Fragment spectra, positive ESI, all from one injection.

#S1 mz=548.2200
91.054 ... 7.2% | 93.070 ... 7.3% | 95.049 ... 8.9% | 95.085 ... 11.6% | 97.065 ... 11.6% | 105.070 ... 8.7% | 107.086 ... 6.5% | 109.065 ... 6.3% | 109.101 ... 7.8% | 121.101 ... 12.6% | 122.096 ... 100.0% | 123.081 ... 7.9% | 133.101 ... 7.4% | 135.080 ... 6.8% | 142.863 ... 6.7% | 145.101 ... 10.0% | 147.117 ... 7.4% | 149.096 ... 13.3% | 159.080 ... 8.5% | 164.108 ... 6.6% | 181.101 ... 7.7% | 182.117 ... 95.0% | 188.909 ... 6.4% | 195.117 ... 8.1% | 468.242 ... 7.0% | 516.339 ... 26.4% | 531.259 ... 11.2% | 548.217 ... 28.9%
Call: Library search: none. No confident formula. Small ions: 149.096 C10H13O+, 147.117 C11H15+, 145.101 C11H13+, 135.080 C9H11O+, 133.101 C10H13+, 123.081 C8H11O+, 122.096 C8H12N+, 121.101 C9H13+, 109.101 C8H13+, 107.086 C8H11+, 105.070 C8H9+, 97.065 C6H9O+, 95.085 C7H11+, 95.049 C6H7O+, 93.070 C7H9+, 91.054 C7H7+. RT = 7.9 min

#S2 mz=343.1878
81.070 ... 9.7% <C6H9+> | 83.085 ... 47.8% <C6H11+> | 89.060 ... 9.2% <C4H9O2+> | 93.070 ... 6.7% <C7H9+> | 95.085 ... 5.6% <C7H11+> | 98.984 ... 92.7% <H4O4P+> | 101.096 ... 58.7% <C6H13O+> | 107.085 ... 7.4% <C8H11+> | 125.000 ... 33.2% <C2H6O4P+> | 143.010 ... 82.2% <C2H8O5P+> | 145.101 ... 8.1% <C11H13+> | 187.036 ... 9.3% <C4H12O6P+> | 199.072 ... 28.8% <C6H16O5P+> | 243.099 ... 92.5% <C8H20O6P+> | 325.180 ... 9.2% | 343.188 ... 100.0% <C14H32O7P+ precursor>
Call: [M+H]+ of C14H31O7P; best candidate, uncertain: bis(2-butoxyethyl) 2-hydroxyethyl phosphate, CCCCOCCOP(=O)(OCCO)OCCOCCCC. Likely class: Organic phosphoric acids and derivatives. (p = 0.62). RT = 8.1 min.
Possible structures for C14H31O7P [M+H]+ (probability): bis(2-butoxyethyl) 2-hydroxyethyl phosphate, CCCCOCCOP(=O)(OCCO)OCCOCCCC (62%); CCCCOCCOCCOP(=O)(O)OCCOCCCC (in silico) (5%); not listed (33%)

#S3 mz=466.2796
84.043 ... 9.4% | 102.053 ... 14.7% | 124.074 ... 8.9% | 142.084 ... 9.7% | 222.149 ... 6.0% <C13H20NO2+> | 234.149 ... 11.1% <C14H20NO2+> | 448.269 ... 100.0% <C25H38NO6+> | 466.280 ... 74.1% <C25H40NO7+ precursor>
Call: Ion formula probably C25H40NO7+. A better scan would help confirm this. (p = 0.86). RT = 7.9 min

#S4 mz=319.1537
81.070 ... 7.3% <C6H9+> | 83.049 ... 13.5% <C5H7O+> | 93.070 ... 8.3% <C7H9+> | 95.085 ... 7.2% <C7H11+> | 107.085 ... 9.7% <C8H11+> | 109.065 ... 8.3% <C7H9O+> | 111.044 ... 21.0% <C6H7O2+> | 119.085 ... 7.2% <C9H11+> | 121.065 ... 17.8% <C8H9O+> | 133.101 ... 8.3% <C10H13+> | 145.101 ... 9.7% <C11H13+> | 151.075 ... 10.2% <C9H11O2+> | 157.101 ... 8.3% <C12H13+> | 159.116 ... 7.2% <C12H15+> | 171.117 ... 8.9% <C13H15+> | 173.096 ... 7.3% <C12H13O+> | 187.112 ... 6.8% <C13H15O+> | 193.086 ... 10.7% <C11H13O3+> | 223.147 ... 12.4% <C17H19+> | 255.174 ... 7.7% | 273.148 ... 7.4% <C17H21O3+> | 273.183 ... 8.2% | 277.143 ... 11.4% <C16H21O4+> | 283.169 ... 14.1% | 301.143 ... 15.7% <C18H21O4+> | 301.179 ... 19.5% | 301.216 ... 7.3% | 319.153 ... 100.0% <C18H23O5+ precursor>
Call: Ion formula probably C18H23O5+. (p = 0.88). RT = 7.8 min

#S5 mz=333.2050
81.070 ... 13.8% <C6H9+> | 93.070 ... 15.3% <C7H9+> | 95.049 ... 12.0% <C6H7O+> | 95.085 ... 16.6% <C7H11+> | 105.070 ... 16.5% <C8H9+> | 107.085 ... 17.7% <C8H11+> | 109.065 ... 11.7% <C7H9O+> | 109.101 ... 16.8% <C8H13+> | 119.085 ... 14.1% <C9H11+> | 121.101 ... 14.9% <C9H13+> | 133.101 ... 12.1% <C10H13+> | 135.080 ... 13.4% <C9H11O+> | 145.101 ... 16.3% <C11H13+> | 159.117 ... 15.2% <C12H15+> | 161.096 ... 12.8% <C11H13O+> | 171.116 ... 14.3% <C13H15+> | 179.070 ... 12.8% <C10H11O3+> | 187.111 ... 12.3% <C13H15O+> | 213.127 ... 12.9% <C15H17O+> | 269.154 ... 17.9% <C18H21O2+> | 269.190 ... 11.8% <C19H25O+> | 287.164 ... 14.6% <C18H23O3+> | 287.199 ... 13.8% <C19H27O2+> | 297.148 ... 17.2% | 297.184 ... 21.9% <C20H25O2+> | 315.157 ... 38.8% | 315.195 ... 38.4% <C20H27O3+> | 333.204 ... 100.0% <C20H29O4+ precursor>
Call: Ion formula probably C20H29O4+. (p = 0.82). RT = 8.1 min

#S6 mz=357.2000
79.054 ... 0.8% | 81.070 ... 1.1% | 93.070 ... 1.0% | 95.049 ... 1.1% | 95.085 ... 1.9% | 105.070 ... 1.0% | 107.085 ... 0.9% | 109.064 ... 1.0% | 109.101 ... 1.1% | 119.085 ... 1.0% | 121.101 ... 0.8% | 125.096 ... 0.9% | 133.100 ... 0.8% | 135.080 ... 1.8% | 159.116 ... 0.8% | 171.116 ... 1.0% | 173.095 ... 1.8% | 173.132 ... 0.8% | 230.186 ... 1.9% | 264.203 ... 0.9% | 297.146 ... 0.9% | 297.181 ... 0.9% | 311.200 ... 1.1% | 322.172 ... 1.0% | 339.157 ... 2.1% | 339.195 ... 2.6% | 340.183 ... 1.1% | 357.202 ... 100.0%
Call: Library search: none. No confident formula. Small ions: 173.132 C13H17+, 171.116 C13H15+, 159.116 C12H15+, 133.100 C10H13+, 125.096 C8H13O+, 121.101 C9H13+, 119.085 C9H11+, 109.101 C8H13+, 109.064 C7H9O+, 107.085 C8H11+, 105.070 C8H9+, 95.085 C7H11+, 95.049 C6H7O+, 93.070 C7H9+, 81.070 C6H9+, 79.054 C6H7+. RT = 8.0 min

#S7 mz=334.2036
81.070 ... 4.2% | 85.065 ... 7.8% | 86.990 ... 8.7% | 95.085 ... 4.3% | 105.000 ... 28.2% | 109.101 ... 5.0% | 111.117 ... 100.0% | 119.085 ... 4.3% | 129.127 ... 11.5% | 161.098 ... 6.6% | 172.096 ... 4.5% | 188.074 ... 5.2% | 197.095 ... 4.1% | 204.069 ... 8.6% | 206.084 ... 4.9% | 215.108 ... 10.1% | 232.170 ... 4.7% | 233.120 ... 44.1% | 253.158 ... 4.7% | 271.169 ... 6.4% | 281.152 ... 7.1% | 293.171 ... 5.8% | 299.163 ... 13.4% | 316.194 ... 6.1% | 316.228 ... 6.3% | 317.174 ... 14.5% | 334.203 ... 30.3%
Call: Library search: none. Formula candidates: C16H32NO4S+ 0.75. Top candidate: [M+H]+ of C16H31NO4S. Assuming C16H32NO4S+: fragment formulas: 316.194 C16H30NO3S+, 233.120 C11H21O3S+, 232.170 C15H22NO+, 206.084 C8H16NO3S+, 204.069 C8H14NO3S+, 188.074 C8H14NO2S+, 172.096 C8H14NO3+, 129.127 C8H17O+, 119.085 C9H11+, 111.117 C8H15+, 109.101 C8H13+, 105.000 C3H5O2S+, 95.085 C7H11+, 86.990 C3H3OS+, 85.065 C5H9O+, 81.070 C6H9+. RT = 8.1 min

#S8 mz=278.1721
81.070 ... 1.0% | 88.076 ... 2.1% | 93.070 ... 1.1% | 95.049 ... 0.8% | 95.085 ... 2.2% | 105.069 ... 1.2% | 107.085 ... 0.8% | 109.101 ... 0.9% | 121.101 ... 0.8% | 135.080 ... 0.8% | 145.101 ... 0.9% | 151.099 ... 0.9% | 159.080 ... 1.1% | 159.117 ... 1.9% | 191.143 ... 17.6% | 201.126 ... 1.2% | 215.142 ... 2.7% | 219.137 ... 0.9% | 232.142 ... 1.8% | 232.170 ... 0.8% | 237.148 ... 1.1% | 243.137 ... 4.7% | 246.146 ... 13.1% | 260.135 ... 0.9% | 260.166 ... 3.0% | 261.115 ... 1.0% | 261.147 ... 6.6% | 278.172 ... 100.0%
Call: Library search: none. No confident formula. Mass differences fit CH4O to 246.146. Small ions: 109.101 C8H13+, 95.085 C7H11+, 93.070 C7H9+, 88.076 C4H10NO+, 81.070 C6H9+. RT = 8.0 min

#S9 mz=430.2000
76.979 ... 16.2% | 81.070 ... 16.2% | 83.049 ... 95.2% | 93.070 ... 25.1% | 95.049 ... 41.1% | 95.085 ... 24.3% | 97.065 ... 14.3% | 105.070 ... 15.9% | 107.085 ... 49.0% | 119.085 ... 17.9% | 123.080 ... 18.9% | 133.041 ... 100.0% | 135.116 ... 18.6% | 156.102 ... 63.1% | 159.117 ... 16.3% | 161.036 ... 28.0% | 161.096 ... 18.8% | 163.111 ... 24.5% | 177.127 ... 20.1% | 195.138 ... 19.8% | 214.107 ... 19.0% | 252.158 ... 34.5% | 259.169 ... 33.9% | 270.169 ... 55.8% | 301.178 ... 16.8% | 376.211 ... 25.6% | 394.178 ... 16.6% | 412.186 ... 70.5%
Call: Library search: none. Formula candidates: C20H33NO7P+ 0.30. Mass differences fit 2 H2O to 394.178. Small ions: 163.111 C11H15O+, 159.117 C12H15+, 156.102 C8H14NO2+, 135.116 C10H15+, 123.080 C8H11O+, 119.085 C9H11+, 107.085 C8H11+, 105.070 C8H9+, 97.065 C6H9O+, 95.085 C7H11+, 95.049 C6H7O+, 93.070 C7H9+, 83.049 C5H7O+, 81.070 C6H9+. RT = 7.9 min

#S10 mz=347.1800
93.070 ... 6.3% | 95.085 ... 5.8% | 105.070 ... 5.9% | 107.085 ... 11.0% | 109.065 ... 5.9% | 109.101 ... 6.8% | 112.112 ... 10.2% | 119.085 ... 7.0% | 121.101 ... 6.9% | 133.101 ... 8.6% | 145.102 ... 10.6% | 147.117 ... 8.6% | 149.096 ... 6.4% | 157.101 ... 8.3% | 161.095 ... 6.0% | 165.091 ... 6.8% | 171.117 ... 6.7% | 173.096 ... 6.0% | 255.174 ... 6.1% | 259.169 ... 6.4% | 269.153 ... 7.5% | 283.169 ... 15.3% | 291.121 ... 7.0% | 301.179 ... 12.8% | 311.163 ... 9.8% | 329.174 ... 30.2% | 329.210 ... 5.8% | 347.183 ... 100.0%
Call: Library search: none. No confident formula. Small ions: 171.117 C13H15+, 165.091 C10H13O2+, 161.095 C11H13O+, 157.101 C12H13+, 149.096 C10H13O+, 147.117 C11H15+, 133.101 C10H13+, 121.101 C9H13+, 119.085 C9H11+, 112.112 C7H14N+, 109.101 C8H13+, 109.065 C7H9O+, 107.085 C8H11+, 105.070 C8H9+, 95.085 C7H11+, 93.070 C7H9+. RT = 7.9 min

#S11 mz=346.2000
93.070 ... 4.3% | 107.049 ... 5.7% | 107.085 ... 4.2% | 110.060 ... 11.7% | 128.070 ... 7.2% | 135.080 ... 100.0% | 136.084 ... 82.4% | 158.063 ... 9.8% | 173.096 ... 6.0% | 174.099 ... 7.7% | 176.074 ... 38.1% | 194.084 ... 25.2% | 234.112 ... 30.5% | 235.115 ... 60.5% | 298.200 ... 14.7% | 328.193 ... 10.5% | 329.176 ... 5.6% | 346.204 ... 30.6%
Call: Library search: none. No confident formula. Small ions: 135.080 C9H11O+, 128.070 C6H10NO2+, 110.060 C6H8NO+, 107.049 C7H7O+. RT = 8.1 min

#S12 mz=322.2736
138.128 ... 23.1% <C9H16N+> | 145.101 ... 1.0% <C11H13+> | 198.149 ... 5.9% <C11H20NO2+> | 241.159 ... 1.4% | 245.153 ... 1.3% | 259.169 ... 2.3% | 269.153 ... 1.4% | 287.164 ... 6.5% | 290.247 ... 16.1% <C19H32NO+> | 299.061 ... 3.6% | 304.192 ... 1.2% | 305.138 ... 1.2% | 305.173 ... 7.4% | 322.273 ... 100.0% <C20H36NO2+ precursor>
Call: Likely formula C20H35NO2 ([M+H]+, ion C20H36NO2+). (p = 0.87). RT = 7.9 min

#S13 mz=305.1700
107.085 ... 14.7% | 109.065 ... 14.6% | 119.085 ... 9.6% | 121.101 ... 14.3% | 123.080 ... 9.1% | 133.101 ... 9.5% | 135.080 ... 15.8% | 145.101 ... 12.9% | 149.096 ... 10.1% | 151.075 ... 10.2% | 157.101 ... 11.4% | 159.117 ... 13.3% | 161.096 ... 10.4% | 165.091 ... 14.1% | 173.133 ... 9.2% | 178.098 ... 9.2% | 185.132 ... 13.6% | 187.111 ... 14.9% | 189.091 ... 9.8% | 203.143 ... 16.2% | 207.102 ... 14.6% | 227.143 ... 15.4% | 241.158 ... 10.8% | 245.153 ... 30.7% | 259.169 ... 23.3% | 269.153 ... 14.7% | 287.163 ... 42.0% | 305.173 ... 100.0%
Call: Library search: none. No confident formula. Small ions: 159.117 C12H15+, 145.101 C11H13+, 135.080 C9H11O+, 133.101 C10H13+, 123.080 C8H11O+, 109.065 C7H9O+, 107.085 C8H11+. RT = 7.8 min

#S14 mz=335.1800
81.070 ... 30.9% <C6H9+> | 93.070 ... 30.7% <C7H9+> | 95.085 ... 39.2% <C7H11+> | 105.070 ... 32.2% <C8H9+> | 107.085 ... 43.3% <C8H11+> | 109.101 ... 30.3% <C8H13+> | 119.085 ... 36.6% <C9H11+> | 121.101 ... 26.0% <C9H13+> | 131.086 ... 21.9% <C10H11+> | 133.101 ... 31.4% <C10H13+> | 145.101 ... 30.7% <C11H13+> | 147.080 ... 19.0% <C10H11O+> | 147.117 ... 26.9% <C11H15+> | 157.101 ... 25.6% <C12H13+> | 159.117 ... 35.1% <C12H15+> | 161.096 ... 19.4% <C11H13O+> | 171.116 ... 19.4% <C13H15+> | 173.132 ... 26.3% <C13H17+> | 185.132 ... 18.8% <C14H17+> | 197.132 ... 22.6% <C15H17+> | 219.138 ... 18.8% <C14H19O2+> | 271.169 ... 27.0% | 289.177 ... 25.1% <C16H26NaO3+> | 299.163 ... 28.2% | 299.200 ... 23.7% | 317.174 ... 58.1% | 317.210 ... 27.2% | 335.183 ... 100.0% <C17H28NaO5+ precursor>
Call: Ion formula probably C17H28NaO5+. (p = 0.70). RT = 8.1 min

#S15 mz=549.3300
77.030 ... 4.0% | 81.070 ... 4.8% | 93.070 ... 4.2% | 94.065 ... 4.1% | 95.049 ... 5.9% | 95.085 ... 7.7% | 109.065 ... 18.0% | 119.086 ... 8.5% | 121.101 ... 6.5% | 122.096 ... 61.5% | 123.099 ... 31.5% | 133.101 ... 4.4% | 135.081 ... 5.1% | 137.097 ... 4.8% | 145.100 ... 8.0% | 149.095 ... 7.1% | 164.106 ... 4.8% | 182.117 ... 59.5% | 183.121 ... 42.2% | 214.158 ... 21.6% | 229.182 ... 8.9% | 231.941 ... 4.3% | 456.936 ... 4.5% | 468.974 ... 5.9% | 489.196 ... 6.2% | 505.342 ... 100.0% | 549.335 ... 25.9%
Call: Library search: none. No confident formula. Small ions: 149.095 C10H13O+, 122.096 C8H12N+, 121.101 C9H13+, 109.065 C7H9O+, 95.085 C7H11+, 95.049 C6H7O+. RT = 7.9 min
